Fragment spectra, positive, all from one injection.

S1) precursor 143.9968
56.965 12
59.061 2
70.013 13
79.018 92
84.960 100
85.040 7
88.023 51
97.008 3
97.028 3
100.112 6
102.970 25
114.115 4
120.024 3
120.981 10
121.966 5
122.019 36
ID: Fragments with one fitting formula: 79.018 C5H3O+. RT = 138 s

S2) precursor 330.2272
57.070 2
70.066 4
74.097 3
80.948 2
81.070 7 (C6H9+)
85.065 2
86.097 19
88.076 2
93.070 3
95.086 3
99.044 4 (C5H7O2+)
107.086 2
109.066 4 (C7H9O+)
123.081 3
123.117 11 (C9H15+)
135.081 2
141.103 3
144.081 60
146.118 2
156.081 8 (C11H10N+)
157.135 7
167.107 11 (C10H15O2+)
171.092 8
182.061 2
189.128 3
191.107 9
207.139 3
209.118 40
231.137 3
249.150 12 (C15H21O3+)
267.159 100 (C15H23O4+)
268.164 10
274.166 2
313.156 3
330.227 17 (precursor)
ID: Tentative composition C17H32NO5+. RT = 138 s

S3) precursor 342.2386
70.065 12 (C4H8N+)
72.081 4
86.097 100 (C5H12N+)
116.071 64 (C5H10NO2+)
199.181 42 (C11H23N2O+)
227.175 18 (C12H23N2O2+)
229.154 2
301.143 3
319.155 4
ID: Tentatively Ile-Ile-Pro, CCC(C)C(N)C(=O)NC(C(=O)N1CCCC1C(=O)O)C(C)CC or a related isomer (C17H31N3O4, [M+H]+). Likely class: Carboxylic acids and derivatives. RT = 106 s.
Possible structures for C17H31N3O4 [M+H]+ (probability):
0.25 Ile-Ile-Pro, CCC(C)C(N)C(=O)NC(C(=O)N1CCCC1C(=O)O)C(C)CC
0.08 Ile-Leu-Pro, CCC(C)C(N)C(=O)NC(CC(C)C)C(=O)N1CCCC1C(=O)O
0.05 Leu-Ile-Pro, CCC(C)C(NC(=O)C(N)CC(C)C)C(=O)N1CCCC1C(=O)O
0.05 Leu-Leu-Pro, CC(C)CC(N)C(=O)NC(CC(C)C)C(=O)N1CCCC1C(=O)O
0.57 something else

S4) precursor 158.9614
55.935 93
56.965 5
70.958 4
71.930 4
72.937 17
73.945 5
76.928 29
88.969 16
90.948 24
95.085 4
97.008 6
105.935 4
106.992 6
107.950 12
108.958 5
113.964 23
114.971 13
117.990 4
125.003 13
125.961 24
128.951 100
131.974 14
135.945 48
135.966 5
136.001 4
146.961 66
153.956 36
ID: Likely inorganic or metal-containing ion. RT = 122 s

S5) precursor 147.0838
55.055 22 (C4H7+)
56.965 2
57.034 1
62.990 38 (CH3OS+)
69.034 8 (C4H5O+)
69.070 6 (C5H9+)
71.050 2
73.011 2 (C3H5S+)
77.006 20 (C2H5OS+)
83.049 2 (C5H7O+)
83.086 6 (C6H11+)
84.044 2
84.081 2
84.960 4
85.029 2
85.101 14 (C6H13+)
87.026 5 (C4H7S+)
88.953 13
91.021 2 (C3H7OS+)
91.054 6
95.086 4 (C7H11+)
97.008 4
97.101 26 (C7H13+)
102.970 1
103.039 4
105.070 2
105.954 2
106.963 2
111.044 2
119.049 17
119.085 4
122.020 7
123.965 10
124.015 45
142.026 7
147.084 100 (precursor)
ID: C7H15OS+; most likely C7H14OS as [M+H]+. No structure assigned. RT = 117 s

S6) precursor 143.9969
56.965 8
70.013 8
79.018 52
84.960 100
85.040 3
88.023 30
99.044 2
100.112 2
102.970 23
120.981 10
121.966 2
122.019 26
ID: Likely inorganic or metal-containing ion. A better scan would help confirm this. RT = 110 s

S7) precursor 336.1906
70.066 18 (C4H8N+)
72.081 56 (C4H10N+)
86.096 24 (C5H12N+)
116.071 4
120.081 26 (C8H10N+)
121.084 3
129.103 4
137.003 3
143.118 100 (C7H15N2O+)
166.086 22 (C9H12NO2+)
171.113 32 (C8H15N2O2+)
ID: Tentatively Ala-Val-Phe, CC(N)C(=O)NC(C(=O)NC(Cc1ccccc1)C(=O)O)C(C)C or a related isomer (C17H25N3O4, [M+H]+). Likely class: Polypeptides. RT = 114 s.
Possible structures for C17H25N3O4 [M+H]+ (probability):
0.25 Ala-Val-Phe, CC(N)C(=O)NC(C(=O)NC(Cc1ccccc1)C(=O)O)C(C)C
0.07 Val-Ala-Phe, CC(NC(=O)C(N)C(C)C)C(=O)NC(Cc1ccccc1)C(=O)O
0.68 something else

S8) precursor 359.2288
59.050 5 (C3H7O+)
69.070 4
70.065 26 (C4H8N+)
72.081 5 (C4H10N+)
86.097 100 (C5H12N+)
87.044 7 (C4H7O2+)
87.055 4 (C3H7N2O+)
88.039 2
89.060 6 (C4H9O2+)
98.024 4 (C4H4NO2+)
103.075 5 (C5H11O2+)
116.071 8 (C5H10NO2+)
120.081 9 (C8H10N+)
123.117 6 (C9H15+)
132.102 9 (C6H14NO2+)
141.102 14 (C7H13N2O+)
144.102 15 (C7H14NO2+)
155.118 19 (C8H15N2O+)
183.113 20 (C9H15N2O2+)
200.140 79 (C9H18N3O2+)
201.124 30 (C9H17N2O3+)
201.143 5
202.107 6 (C9H16NO4+)
212.093 2
213.124 12 (C10H17N2O3+)
217.134 7 (C13H17N2O+)
228.135 18 (C10H18N3O3+)
229.119 9 (C10H17N2O4+)
245.129 6 (C14H17N2O2+)
ID: Tentatively Asn-Leu-Ile, CCC(C)C(NC(=O)C(CC(C)C)NC(=O)C(N)CC(N)=O)C(=O)O or a related isomer (C16H30N4O5, [M+H]+). Likely class: Polypeptides. RT = 116 s

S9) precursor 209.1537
56.965 10
69.034 11 (C4H5O+)
71.050 43 (C4H7O+)
81.070 18 (C6H9+)
84.960 63
85.065 10 (C5H9O+)
93.070 30 (C7H9+)
95.049 20 (C6H7O+)
95.086 21 (C7H11+)
97.065 11 (C6H9O+)
99.044 48 (C5H7O2+)
99.080 11 (C6H11O+)
105.070 27 (C8H9+)
107.086 32 (C8H11+)
109.065 31 (C7H9O+)
109.101 41 (C8H13+)
111.081 9 (C7H11O+)
119.086 10 (C9H11+)
121.065 12 (C8H9O+)
121.101 29 (C9H13+)
123.081 83 (C8H11O+)
131.086 12 (C10H11+)
133.101 47 (C10H13+)
137.096 9 (C9H13O+)
143.998 22
149.060 12
149.096 26 (C10H13O+)
149.133 27 (C11H17+)
150.066 66
151.112 100 (C10H15O+)
163.112 24 (C11H15O+)
168.076 60
173.133 26 (C13H17+)
191.107 9
191.144 35 (C13H19O+)
209.153 51 (precursor)
ID: C13H21O2+; most likely C13H20O2 as [M+H]+. No structure assigned. RT = 132 s.
Possible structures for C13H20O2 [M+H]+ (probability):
0.05 CC(=O)C=CC12OC1(C)CCCC2(C)C
0.05 CC(=O)C=CC1C(C)=CC(O)CC1(C)C
0.90 something else

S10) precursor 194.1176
58.066 14 (C3H8N+)
89.060 3
107.049 3 (C7H7O+)
135.044 52 (C8H7O2+)
136.048 2
170.973 2
194.118 100 (precursor)
ID: C11H16NO2+; most likely C11H16NO2 as [M]+. No structure assigned. RT = 120 s.
Possible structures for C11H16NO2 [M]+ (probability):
0.57 (4-carboxyphenyl)methyl-trimethylazanium, C[N+](C)(C)Cc1ccc(C(=O)O)cc1
0.06 (3-carboxyphenyl)methyl-trimethylazanium, C[N+](C)(C)Cc1cccc(C(=O)O)c1
0.37 something else

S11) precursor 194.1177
58.066 15 (C3H8N+)
59.050 2
89.060 3
107.049 3 (C7H7O+)
135.044 50 (C8H7O2+)
136.048 2
170.973 1
194.118 100 (precursor)
ID: C11H16NO2+; most likely C11H16NO2 as [M]+. No structure assigned. RT = 109 s.
Possible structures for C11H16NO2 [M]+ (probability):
0.57 (4-carboxyphenyl)methyl-trimethylazanium, C[N+](C)(C)Cc1ccc(C(=O)O)cc1
0.06 (3-carboxyphenyl)methyl-trimethylazanium, C[N+](C)(C)Cc1cccc(C(=O)O)c1
0.37 something else

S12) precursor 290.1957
69.070 6 (C5H9+)
70.066 23 (C4H8N+)
71.941 5
72.081 90 (C4H10N+)
73.084 13
84.081 8 (C5H10N+)
85.907 5
86.097 100 (C5H12N+)
90.055 10 (C3H8NO2+)
95.049 5 (C6H7O+)
101.060 6 (C5H9O2+)
110.071 8
113.069 5
113.977 6
116.071 8 (C5H10NO2+)
120.081 11 (C8H10N+)
132.102 32 (C6H14NO2+)
143.119 7
152.868 5
153.090 6 (C9H13O2+)
156.077 11
187.145 7
190.125 6
191.957 6
227.128 7 (C12H19O4+)
237.113 8
ID: Tentative composition C14H28NO5+. RT = 102 s

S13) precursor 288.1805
59.050 8 (C3H7O+)
69.070 3
70.066 4
71.049 3
72.081 8 (C4H10N+)
74.060 21 (C3H8NO+)
84.081 3
84.960 3
86.096 17 (C5H12N+)
107.085 3
115.039 13 (C5H7O3+)
120.081 3
121.065 9 (C8H9O+)
133.101 3
138.091 14 (C8H12NO+)
141.092 3
147.117 3
149.096 4 (C10H13O+)
156.102 100 (C8H14NO2+)
174.113 8 (C8H16NO3+)
175.112 3
181.049 9
189.128 3
191.106 3
199.112 4
207.139 11 (C13H19O2+)
217.123 11 (C14H17O2+)
225.148 9 (C13H21O3+)
226.146 4
227.128 3
235.133 8 (C14H19O3+)
237.909 3
242.908 5
253.143 5 (C14H21O4+)
270.158 3
288.181 9 (precursor)
ID: C14H26NO5+; most likely C14H25NO5 as [M+H]+. No structure assigned. RT = 127 s.
Possible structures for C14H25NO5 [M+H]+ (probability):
0.38 COC(C(C)C(=O)O)C1CCCN1C(=O)OC(C)(C)C
0.07 CC(C)(C)OC(=O)COCN1CCCC1CCC(=O)O
0.55 something else

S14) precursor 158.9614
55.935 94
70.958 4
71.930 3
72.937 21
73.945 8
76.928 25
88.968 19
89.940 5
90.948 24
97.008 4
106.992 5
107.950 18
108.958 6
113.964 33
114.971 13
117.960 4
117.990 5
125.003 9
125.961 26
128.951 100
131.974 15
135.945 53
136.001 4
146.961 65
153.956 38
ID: Likely inorganic or metal-containing ion. RT = 111 s

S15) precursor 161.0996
55.055 7 (C4H7+)
56.965 1
57.070 7 (C4H9+)
58.995 2
62.990 10 (CH3OS+)
67.055 4 (C5H7+)
69.070 56 (C5H9+)
70.074 1
73.011 2
76.040 3
77.006 43 (C2H5OS+)
84.960 11
85.101 3 (C6H13+)
87.026 4 (C4H7S+)
91.021 4 (C3H7OS+)
97.101 4 (C7H13+)
101.042 2 (C5H9S+)
102.970 2
105.037 2 (C4H9OS+)
105.070 2
109.101 3 (C8H13+)
111.117 7 (C8H15+)
115.970 2
137.987 3
138.986 2
161.100 100 (precursor)
ID: C8H17OS+; most likely C8H16OS as [M+H]+. No structure assigned. RT = 140 s.
Possible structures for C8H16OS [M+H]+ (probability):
0.22 1-sulfinyloctane, CCCCCCCC=S=O
0.04 3-butyl-1-oxido-2,3,4,5-tetrahydrothiophen-1-ium, CCCCC1CC[S+]([O-])C1
0.04 2,4,6-trimethylthiane 1-oxide, CC1CC(C)S(=O)C(C)C1
0.70 something else

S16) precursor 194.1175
58.066 15 (C3H8N+)
84.081 1
89.060 3
107.049 3 (C7H7O+)
135.044 50 (C8H7O2+)
135.080 1
136.047 2
154.016 1
194.118 100 (precursor)
ID: C11H16NO2+; most likely C11H16NO2 as [M]+. No structure assigned. RT = 143 s.
Possible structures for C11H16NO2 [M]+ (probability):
0.57 (4-carboxyphenyl)methyl-trimethylazanium, C[N+](C)(C)Cc1ccc(C(=O)O)cc1
0.06 (3-carboxyphenyl)methyl-trimethylazanium, C[N+](C)(C)Cc1cccc(C(=O)O)c1
0.37 something else

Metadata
Source given for the study: environmental samples
Mass spectrometer: Q Exactive
Preparation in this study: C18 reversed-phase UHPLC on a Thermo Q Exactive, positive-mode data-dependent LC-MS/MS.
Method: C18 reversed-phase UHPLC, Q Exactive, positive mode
Project: EMP 500 Metabolomics
